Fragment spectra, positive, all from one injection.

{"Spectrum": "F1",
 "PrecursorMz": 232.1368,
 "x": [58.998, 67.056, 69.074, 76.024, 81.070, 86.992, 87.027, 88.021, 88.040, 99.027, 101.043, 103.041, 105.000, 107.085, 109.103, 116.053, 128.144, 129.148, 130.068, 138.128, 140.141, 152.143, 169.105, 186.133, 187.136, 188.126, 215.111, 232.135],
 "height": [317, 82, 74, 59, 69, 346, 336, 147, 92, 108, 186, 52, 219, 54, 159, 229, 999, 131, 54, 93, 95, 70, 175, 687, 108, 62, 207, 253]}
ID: Tentative composition C11H22NO2S+. This spectrum alone may not be enough to confirm it. (p = 0.84). Elutes at 4.7 min.
Annotated peaks: 81.070: C6H9+; 87.027: C4H7S+; 88.021: C3H6NS+; 88.040: C3H6NO2+; 99.027: C5H7S+; 101.043: C5H9S+; 105.000: C3H5O2S+; 107.085: C8H11+; 116.053: C5H10NS+; 128.144: C8H18N+; 130.068: C6H12NS+; 138.128: C9H16N+ loss of C2H6O2S; 169.105: C10H17S+ loss of CH5NO2; 215.111: C11H19O2S+ loss of NH3; 232.135: C11H22NO2S+ precursor
Ranked candidates for C11H21NO2S [M+H]+: 0.49 2-heptyl-1,3-thiazolidine-4-carboxylic acid, CCCCCCCC1NC(C(=O)O)CS1; 0.51 something else

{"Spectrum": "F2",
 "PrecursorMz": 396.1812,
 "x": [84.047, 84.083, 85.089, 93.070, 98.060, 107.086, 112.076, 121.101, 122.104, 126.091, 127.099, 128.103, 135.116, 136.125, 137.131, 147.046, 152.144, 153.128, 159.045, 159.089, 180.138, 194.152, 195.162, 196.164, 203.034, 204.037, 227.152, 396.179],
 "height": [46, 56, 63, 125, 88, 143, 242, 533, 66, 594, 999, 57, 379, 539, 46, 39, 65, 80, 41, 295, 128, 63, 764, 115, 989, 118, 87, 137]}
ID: By mass alone: 153.128 C10H17O+, 152.144 C10H18N+, 121.101 C9H13+, 112.076 C6H10NO+, 107.086 C8H11+, 98.060 C5H8NO+, 93.070 C7H9+. Formula: undetermined. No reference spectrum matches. Elutes at 5.1 min.

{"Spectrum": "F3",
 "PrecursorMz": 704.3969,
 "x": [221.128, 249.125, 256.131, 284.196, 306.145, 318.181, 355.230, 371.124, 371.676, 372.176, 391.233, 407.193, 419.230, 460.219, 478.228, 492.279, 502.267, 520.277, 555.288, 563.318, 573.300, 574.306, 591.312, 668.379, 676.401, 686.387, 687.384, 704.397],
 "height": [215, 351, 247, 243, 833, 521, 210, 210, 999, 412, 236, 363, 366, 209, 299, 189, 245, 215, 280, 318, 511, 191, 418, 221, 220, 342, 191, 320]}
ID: Ion C34H54N7O9+, likely [M+H]+ of C34H53N7O9; structure open. Likely class: Carboxylic acids and derivatives. (p = 0.96). Elutes at 5.2 min.
Annotated peaks: 221.128: C12H17N2O2+; 249.125: C13H17N2O3+; 256.131: C12H14N7+; 284.196: C12H24N6O2+•; 306.145: C15H20N3O4+; 318.181: C17H24N3O3+; 355.230: C12H31N6O6+; 371.124: C19H19N2O6+; 391.233: C19H35O8+; 407.193: C19H27N4O6+; 419.230: C21H31N4O5+; 460.219: C22H30N5O6+; 478.228: C17H32N7O9+; 492.279: C19H38N7O8+; 502.267: C25H36N5O6+; 520.277: C25H38N5O7+; 563.318: C27H43N6O7+; 668.379: C34H50N7O7+ loss of 2 H2O; 686.387: C34H52N7O8+ loss of H2O; 704.397: C34H54N7O9+ precursor

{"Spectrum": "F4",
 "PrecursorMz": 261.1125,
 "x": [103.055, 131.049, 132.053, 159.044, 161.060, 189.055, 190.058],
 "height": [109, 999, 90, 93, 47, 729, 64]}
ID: Tentatively Isomeranzin, COc1ccc2ccc(=O)oc2c1CC(=O)C(C)C or a related isomer (C15H16O4, [M+H]+). Likely class: Coumarins and derivatives. (p = 0.56). Elutes at 4.9 min.
Annotated peaks: 103.055: C8H7+; 131.049: C9H7O+; 159.044: C10H7O2+; 161.060: C10H9O2+; 189.055: C11H9O3+ loss of C4H8O
Ranked candidates: 0.13 Meranzin, COc1ccc2ccc(=O)oc2c1CC(O)C(C)(C)O as [M+H-H2O]+; 0.09 Isomeranzin, COc1ccc2ccc(=O)oc2c1CC(=O)C(C)C as [M+H]+; 0.08 Meranzin, COc1ccc2ccc(=O)oc2c1CC1OC1(C)C as [M+H]+; 0.70 something else

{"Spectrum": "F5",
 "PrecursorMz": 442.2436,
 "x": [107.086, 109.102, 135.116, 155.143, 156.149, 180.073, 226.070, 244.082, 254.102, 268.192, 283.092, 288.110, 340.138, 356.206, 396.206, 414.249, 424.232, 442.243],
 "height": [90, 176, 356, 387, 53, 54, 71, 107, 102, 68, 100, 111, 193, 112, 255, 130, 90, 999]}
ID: Losses from the precursor: H2O to 424.232, CO to 414.249. By mass alone: 155.143 C10H19O+, 107.086 C8H11+. Formula: undetermined. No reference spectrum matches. Elutes at 5.1 min.

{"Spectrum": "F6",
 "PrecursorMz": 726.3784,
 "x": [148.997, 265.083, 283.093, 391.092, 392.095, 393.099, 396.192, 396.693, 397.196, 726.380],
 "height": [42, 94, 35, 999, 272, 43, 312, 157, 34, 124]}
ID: Ion C34H53N7NaO9+, likely [M+Na]+ of C34H53N7O9; structure open. Likely class: Carboxylic acids and derivatives. Another ion of the same compound would help confirm this. (p = 0.85). Elutes at 5.2 min.
Annotated peaks: 265.083: C12H13N2O5+; 726.380: C34H53N7NaO9+ precursor

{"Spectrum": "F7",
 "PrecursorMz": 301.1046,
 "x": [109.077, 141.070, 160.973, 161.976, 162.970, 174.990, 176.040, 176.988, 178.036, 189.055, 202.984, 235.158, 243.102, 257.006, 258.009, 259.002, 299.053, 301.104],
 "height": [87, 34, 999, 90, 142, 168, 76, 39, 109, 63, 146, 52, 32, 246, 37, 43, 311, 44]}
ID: Composition C15H18NaO5+; not identified further. This scan alone may not settle the call. Some main peaks are unassigned, so the spectrum may be mixed. Elutes at 4.9 min.

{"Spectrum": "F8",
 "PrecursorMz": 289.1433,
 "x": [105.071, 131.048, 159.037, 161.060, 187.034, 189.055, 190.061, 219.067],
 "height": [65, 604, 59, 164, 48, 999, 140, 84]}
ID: Tentative composition C17H21O4+. Likely class: Coumarins and derivatives. (p = 0.72). Elutes at 5.1 min.
Annotated peaks: 105.071: C8H9+; 131.048: C9H7O+; 161.060: C10H9O2+; 189.055: C11H9O3+
Ranked candidates for C17H22O5 [M+H-H2O]+: 0.30 CCOC(C)(C)C(O)Cc1c(OC)ccc2ccc(=O)oc12; 0.70 something else

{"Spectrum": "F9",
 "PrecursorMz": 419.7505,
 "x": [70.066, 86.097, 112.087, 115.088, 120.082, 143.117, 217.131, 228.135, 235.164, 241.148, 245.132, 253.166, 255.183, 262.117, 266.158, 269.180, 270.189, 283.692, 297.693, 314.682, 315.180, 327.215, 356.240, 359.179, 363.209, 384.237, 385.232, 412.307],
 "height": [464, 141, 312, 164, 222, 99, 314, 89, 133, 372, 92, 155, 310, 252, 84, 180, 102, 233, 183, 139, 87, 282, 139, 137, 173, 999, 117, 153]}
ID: By mass alone: 112.087 C5H10N3+, 86.097 C5H12N+. Formula: undetermined. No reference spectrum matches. Elutes at 4.8 min.

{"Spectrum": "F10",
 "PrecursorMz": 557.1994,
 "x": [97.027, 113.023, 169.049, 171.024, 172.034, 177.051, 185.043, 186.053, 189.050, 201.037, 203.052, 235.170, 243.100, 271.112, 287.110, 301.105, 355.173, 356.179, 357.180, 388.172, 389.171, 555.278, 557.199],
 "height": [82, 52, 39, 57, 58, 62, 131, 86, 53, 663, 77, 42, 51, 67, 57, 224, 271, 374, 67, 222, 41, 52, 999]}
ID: Tentative composition C27H34NaO11+. (p = 0.62). Elutes at 5.1 min.
Annotated peaks: 97.027: C3H6NaO2+; 113.023: C5H5O3+; 169.049: C8H9O4+; 185.043: C6H10NaO5+; 186.053: C8H10O5+•; 201.037: C6H10NaO6+; 203.052: C6H12NaO6+; 235.170: C15H23O2+; 243.100: C13H16NaO3+; 271.112: C20H15O+; 287.110: C11H20NaO7+; 301.105: C15H18NaO5+; 355.173: C16H28NaO7+; 356.179: C25H24O2+•; 557.199: C27H34NaO11+ precursor
Ranked candidates for C27H34O11 [M+Na]+: 0.10 CC(=CCOc1c2ccoc2cc2oc(=O)ccc12)CCC(OC1OC(CO)C(O)C(O)C1O)C(C)(C)O; 0.90 something else

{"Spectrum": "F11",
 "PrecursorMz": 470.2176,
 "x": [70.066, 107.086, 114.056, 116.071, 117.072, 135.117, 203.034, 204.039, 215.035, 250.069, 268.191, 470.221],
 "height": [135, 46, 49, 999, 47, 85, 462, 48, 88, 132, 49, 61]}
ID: Ion C26H32NO7+, likely [M+H]+ of C26H31NO7; structure open. (p = 0.73). Elutes at 5.0 min.
Annotated peaks: 107.086: C8H11+; 116.071: C5H10NO2+; 135.117: C10H15+; 203.034: C11H7O4+; 215.035: C12H7O4+; 268.191: C15H26NO3+; 470.221: C26H32NO7+ precursor

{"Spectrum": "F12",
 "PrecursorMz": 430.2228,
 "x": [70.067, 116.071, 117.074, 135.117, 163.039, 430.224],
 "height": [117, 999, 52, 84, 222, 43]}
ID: Ion C24H32NO6+, likely [M+H]+ of C24H31NO6; structure open. Likely class: Carboxylic acids and derivatives. (p = 0.84). Elutes at 4.8 min.
Annotated peaks: 116.071: C5H10NO2+; 135.117: C10H15+; 163.039: C9H7O3+; 430.224: C24H32NO6+ precursor

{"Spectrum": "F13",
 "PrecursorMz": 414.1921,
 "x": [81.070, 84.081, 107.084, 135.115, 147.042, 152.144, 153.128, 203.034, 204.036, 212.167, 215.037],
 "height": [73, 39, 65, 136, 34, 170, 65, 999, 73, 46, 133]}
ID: Ion C23H28NO6+, likely [M+NH4]+ of C23H24O6; structure open. (p = 0.86). Elutes at 5.0 min.
Annotated peaks: 81.070: C6H9+; 152.144: C10H18N+; 153.128: C10H17O+; 203.034: C11H7O4+
Ranked candidates for C23H24O6 [M+NH4]+: 0.13 CC(=O)OC(C=C(C)C)CC(C)=CCOc1c2ccoc2cc2oc(=O)ccc12; 0.87 something else

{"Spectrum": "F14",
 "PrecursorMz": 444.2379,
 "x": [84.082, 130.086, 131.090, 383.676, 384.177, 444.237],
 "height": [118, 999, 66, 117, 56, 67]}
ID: By mass alone: 130.086 C6H12NO2+. Tentative formulas, best first: C25H34NO6+, score 0.28. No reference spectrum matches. Elutes at 4.8 min.

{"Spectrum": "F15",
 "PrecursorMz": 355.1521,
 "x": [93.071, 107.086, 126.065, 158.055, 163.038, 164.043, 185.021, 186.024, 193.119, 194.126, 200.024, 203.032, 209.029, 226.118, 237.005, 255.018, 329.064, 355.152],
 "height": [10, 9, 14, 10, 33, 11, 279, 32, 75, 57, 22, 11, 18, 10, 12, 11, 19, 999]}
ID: Tentatively Marmin, CC(=CCOc1ccc2ccc(=O)oc2c1)CCC(O)C(C)(C)O (C19H24O5, [M+Na]+). Likely class: Coumarins and derivatives. (p = 0.66). Elutes at 5.2 min.
Annotated peaks: 163.038: C9H7O3+; 185.021: C9H6NaO3+; 193.119: C10H18NaO2+; 355.152: C19H24NaO5+ precursor
Ranked candidates for C19H24O5 [M+Na]+: 0.66 Marmin, CC(=CCOc1ccc2ccc(=O)oc2c1)CCC(O)C(C)(C)O; 0.34 something else

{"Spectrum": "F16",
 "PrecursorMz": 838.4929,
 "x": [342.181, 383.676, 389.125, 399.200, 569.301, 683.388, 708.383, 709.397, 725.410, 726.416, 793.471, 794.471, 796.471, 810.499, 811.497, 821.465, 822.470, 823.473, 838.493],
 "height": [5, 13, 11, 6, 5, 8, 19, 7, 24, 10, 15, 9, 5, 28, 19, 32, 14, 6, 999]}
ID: Losses from the precursor: NH3 to 821.465, CO to 810.499, CH3NO to 793.471. Formula: undetermined. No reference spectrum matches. Elutes at 4.8 min.

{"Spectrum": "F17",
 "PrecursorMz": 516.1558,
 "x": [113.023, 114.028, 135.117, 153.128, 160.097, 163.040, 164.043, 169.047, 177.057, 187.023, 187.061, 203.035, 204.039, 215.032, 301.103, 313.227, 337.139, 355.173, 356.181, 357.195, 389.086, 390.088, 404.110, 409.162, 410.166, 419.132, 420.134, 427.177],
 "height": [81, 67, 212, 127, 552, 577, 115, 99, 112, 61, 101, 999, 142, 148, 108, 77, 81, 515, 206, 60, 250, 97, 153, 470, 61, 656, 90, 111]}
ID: By mass alone: 160.097 C7H14NO3+, 153.128 C10H17O+, 135.117 C10H15+, 113.023 C5H5O3+. Formula: undetermined. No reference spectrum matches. Elutes at 5.0 min.

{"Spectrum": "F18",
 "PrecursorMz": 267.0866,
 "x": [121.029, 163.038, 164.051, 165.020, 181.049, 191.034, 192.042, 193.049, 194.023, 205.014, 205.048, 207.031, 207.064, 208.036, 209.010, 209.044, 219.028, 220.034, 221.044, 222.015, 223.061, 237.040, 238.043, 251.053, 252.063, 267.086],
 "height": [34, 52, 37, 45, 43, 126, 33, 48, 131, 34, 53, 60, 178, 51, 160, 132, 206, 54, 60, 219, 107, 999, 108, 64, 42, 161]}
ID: Tentatively 5,6,7,8-Tetramethoxycoumarin, COc1c(OC)c(OC)c2oc(=O)ccc2c1OC (C13H14O6, [M+H]+). (p = 0.55). Elutes at 5.1 min.
Annotated peaks: 163.038: C9H7O3+; 181.049: C9H9O4+ loss of C4H6O2; 191.034: C10H7O4+ loss of C3H8O2; 193.049: C10H9O4+ loss of C3H6O2; 209.044: C10H9O5+ loss of C3H6O; 221.044: C11H9O5+ loss of C2H6O; 223.061: C11H11O5+ loss of C2H4O; 237.040: C11H9O6+ loss of C2H6; 267.086: C13H15O6+ precursor
Ranked candidates for C13H14O6 [M+H]+: 0.55 5,6,7,8-Tetramethoxycoumarin, COc1c(OC)c(OC)c2oc(=O)ccc2c1OC; 0.05 8-hydroxy-5,6,7-trimethoxy-3-methylisochromen-1-one, COc1c(OC)c(O)c2c(=O)oc(C)cc2c1OC; 0.40 something else

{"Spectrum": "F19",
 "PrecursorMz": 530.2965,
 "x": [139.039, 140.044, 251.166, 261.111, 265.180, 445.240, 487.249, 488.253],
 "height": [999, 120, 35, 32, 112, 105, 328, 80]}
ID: Tentative composition C26H44NO10+. (p = 0.63). Elutes at 4.8 min.
Annotated peaks: 139.039: C7H7O3+; 265.180: C16H25O3+

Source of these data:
Source given for the study: food metagenome
Instrument: maXis
Study design: Untargeted LC-MS/MS profiling of many fruit, vegetable and mixed food items from the Global FoodOmics project, each extracted with ethanol. The design is a catalogue of different foods, with blanks and standard mixes.
Preparation in this study: Standard ethanol extraction of food; C18 reversed-phase UHPLC, Bruker maXis Impact QTOF, positive polarity LC-MS/MS.
Extract: ethanol
Material: Grapefruit_peel
Method: C18 UHPLC, positive mode, maXis Impact
Dataset: GFOP - Food - plate26 fruit/veg mixed
Accession: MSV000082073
